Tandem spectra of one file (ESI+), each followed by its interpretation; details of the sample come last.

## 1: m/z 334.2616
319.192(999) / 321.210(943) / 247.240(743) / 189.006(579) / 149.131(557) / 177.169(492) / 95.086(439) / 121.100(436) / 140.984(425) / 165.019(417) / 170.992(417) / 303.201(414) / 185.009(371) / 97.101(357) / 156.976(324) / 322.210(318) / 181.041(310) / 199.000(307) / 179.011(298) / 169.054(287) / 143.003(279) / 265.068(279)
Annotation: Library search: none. Formula: undetermined. Fragments with one fitting formula: 97.101 C7H13+, 95.086 C7H11+. It comes off at 11.0 min.

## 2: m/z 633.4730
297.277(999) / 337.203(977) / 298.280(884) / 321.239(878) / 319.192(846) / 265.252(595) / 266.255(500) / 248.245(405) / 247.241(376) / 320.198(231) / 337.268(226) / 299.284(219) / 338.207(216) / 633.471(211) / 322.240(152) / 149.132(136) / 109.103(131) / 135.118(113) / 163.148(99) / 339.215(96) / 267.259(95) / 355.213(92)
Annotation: Tentative composition C35H69O7S+. It comes off at 11.0 min.

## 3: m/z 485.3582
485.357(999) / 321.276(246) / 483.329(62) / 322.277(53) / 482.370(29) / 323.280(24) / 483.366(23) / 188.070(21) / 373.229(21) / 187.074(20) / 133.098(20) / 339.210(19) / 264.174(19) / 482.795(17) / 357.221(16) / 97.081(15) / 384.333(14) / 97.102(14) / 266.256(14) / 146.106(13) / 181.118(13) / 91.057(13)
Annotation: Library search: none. Formula: undetermined. Fragments with one fitting formula: 97.102 C7H13+. It comes off at 9.7 min.

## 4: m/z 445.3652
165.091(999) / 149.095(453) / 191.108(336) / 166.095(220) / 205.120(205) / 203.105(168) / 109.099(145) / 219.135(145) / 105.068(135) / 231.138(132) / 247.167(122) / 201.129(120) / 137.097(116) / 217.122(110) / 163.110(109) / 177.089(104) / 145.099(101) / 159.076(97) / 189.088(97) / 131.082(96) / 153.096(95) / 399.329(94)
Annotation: Ion formula C29H49O3+; adduct and structure open. A better scan would help confirm this. It comes off at 11.0 min.

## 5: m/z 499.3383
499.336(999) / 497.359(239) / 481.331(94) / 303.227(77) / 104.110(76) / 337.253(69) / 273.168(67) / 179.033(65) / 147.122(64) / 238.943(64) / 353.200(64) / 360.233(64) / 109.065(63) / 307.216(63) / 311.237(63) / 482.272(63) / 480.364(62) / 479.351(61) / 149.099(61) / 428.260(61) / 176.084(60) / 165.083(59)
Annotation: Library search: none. Formula: undetermined. Precursor loses H2O to 481.331. Fragments with one fitting formula: 109.065 C7H9O+. It comes off at 10.8 min.

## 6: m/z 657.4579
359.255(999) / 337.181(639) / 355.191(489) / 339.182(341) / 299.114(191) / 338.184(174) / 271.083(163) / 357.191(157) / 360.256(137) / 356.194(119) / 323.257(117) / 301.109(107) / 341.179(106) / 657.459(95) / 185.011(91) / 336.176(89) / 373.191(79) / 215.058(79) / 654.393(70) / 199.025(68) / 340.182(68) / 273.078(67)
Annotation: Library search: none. Candidate ion formulas, none certain: C35H66N2O7P+ (93% of fragment height). It comes off at 9.6 min.

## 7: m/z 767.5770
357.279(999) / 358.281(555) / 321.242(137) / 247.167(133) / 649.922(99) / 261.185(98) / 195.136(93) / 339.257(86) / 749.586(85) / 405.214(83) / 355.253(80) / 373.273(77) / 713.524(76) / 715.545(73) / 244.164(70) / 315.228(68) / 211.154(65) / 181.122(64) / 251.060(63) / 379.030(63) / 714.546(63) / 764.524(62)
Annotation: C48H79O7+; most likely C48H78O7 as [M+H]+. No structure assigned. Likely class: Steroids and steroid derivatives. It comes off at 12.0 min.
Ranked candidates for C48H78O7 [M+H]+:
- 0.10 CC(CCC(=O)OC1CCC2(C)C(C1)CC(O)C1C2CCC2(C)C(C(C)CCC(=O)O)CCC12)C1CCC2C3C(O)CC4CC(O)CCC4(C)C3CCC12C
- 0.04 CC(CCC(=O)OC(=O)CCC(C)C1CCC2C3C(O)CC4CC(O)CCC4(C)C3CCC12C)C1CCC2C3C(O)CC4CC(O)CCC4(C)C3CCC12C
- 0.86 other

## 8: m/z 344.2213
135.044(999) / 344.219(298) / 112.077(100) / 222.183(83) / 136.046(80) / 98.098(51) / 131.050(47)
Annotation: Ion formula C21H30NO3+; adduct and structure open. A better scan would help confirm this. It comes off at 9.1 min.

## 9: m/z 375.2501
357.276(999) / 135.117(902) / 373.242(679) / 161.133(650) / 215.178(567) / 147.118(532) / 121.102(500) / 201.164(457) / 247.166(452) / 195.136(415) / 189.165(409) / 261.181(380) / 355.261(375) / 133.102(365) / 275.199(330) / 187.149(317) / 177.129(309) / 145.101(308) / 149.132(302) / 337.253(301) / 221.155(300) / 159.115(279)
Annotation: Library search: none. Formula: undetermined. Fragments with one fitting formula: 161.133 C12H17+, 147.118 C11H15+, 135.117 C10H15+. It comes off at 8.3 min.

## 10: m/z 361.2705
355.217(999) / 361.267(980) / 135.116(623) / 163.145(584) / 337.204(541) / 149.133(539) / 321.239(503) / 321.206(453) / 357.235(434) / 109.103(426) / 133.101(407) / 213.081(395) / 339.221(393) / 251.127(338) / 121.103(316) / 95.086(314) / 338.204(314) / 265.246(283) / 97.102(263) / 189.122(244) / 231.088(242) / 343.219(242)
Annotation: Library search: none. Formula: undetermined. Fragments with one fitting formula: 149.133 C11H17+, 133.101 C10H13+, 95.086 C7H11+. It comes off at 10.0 min.

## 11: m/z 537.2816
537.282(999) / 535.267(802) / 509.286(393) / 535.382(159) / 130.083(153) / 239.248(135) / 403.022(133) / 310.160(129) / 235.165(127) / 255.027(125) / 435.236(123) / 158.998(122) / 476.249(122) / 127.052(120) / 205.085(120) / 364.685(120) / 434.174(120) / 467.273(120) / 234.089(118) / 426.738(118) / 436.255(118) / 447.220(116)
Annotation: Tentative composition C33H37N4O3+. A better scan would help confirm this. It comes off at 12.1 min.

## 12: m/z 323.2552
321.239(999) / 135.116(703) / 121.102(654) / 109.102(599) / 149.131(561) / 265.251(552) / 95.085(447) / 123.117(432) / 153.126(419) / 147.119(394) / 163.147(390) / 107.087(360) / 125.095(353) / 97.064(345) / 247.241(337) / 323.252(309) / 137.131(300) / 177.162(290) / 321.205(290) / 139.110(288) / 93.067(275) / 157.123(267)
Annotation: Tentative composition C18H36NaO3+. A better scan would help confirm this. It comes off at 9.8 min.
Ranked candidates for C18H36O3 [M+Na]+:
- 0.15 18-hydroxyoctadecanoic acid, O=C(O)CCCCCCCCCCCCCCCCCO
- 0.07 10(S)-Hydroxyoctadecanoic acid, CCCCCCCCC(O)CCCCCCCCC(=O)O
- 0.03 9-hydroxy-octadecanoate, CCCCCCCCCC(O)CCCCCCCC(=O)O
- 0.75 other

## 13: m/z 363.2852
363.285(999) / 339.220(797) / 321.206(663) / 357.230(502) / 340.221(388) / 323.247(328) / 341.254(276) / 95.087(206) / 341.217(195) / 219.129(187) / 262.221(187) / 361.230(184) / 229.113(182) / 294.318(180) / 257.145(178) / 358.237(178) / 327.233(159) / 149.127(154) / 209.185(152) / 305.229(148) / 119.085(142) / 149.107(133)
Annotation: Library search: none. Formula: undetermined. Fragments with one fitting formula: 149.127 C6H17N2O2+, 149.107 C9H13N2+, 119.085 C9H11+. It comes off at 9.8 min.

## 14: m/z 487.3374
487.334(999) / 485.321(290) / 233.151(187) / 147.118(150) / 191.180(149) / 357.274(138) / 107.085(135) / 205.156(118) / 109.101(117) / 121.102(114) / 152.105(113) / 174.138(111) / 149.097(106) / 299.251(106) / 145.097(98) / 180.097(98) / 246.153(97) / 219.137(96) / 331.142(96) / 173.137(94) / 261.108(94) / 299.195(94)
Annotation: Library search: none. Formula: undetermined. Fragments with one fitting formula: 121.102 C9H13+, 109.101 C8H13+, 107.085 C8H11+. It comes off at 8.3 min.

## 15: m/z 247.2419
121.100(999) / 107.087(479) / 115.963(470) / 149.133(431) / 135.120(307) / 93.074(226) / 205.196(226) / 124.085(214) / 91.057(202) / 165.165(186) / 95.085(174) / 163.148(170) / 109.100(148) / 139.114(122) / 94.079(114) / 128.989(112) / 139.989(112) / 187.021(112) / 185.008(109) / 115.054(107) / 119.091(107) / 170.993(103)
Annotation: Ion formula C18H31+; adduct and structure open. It comes off at 10.9 min.

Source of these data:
Organism: Homo sapiens
MS platform: maXis
Study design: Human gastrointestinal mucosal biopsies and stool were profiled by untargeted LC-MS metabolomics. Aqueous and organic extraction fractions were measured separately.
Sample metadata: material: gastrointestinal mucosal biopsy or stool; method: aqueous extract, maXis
Project: Human dataset
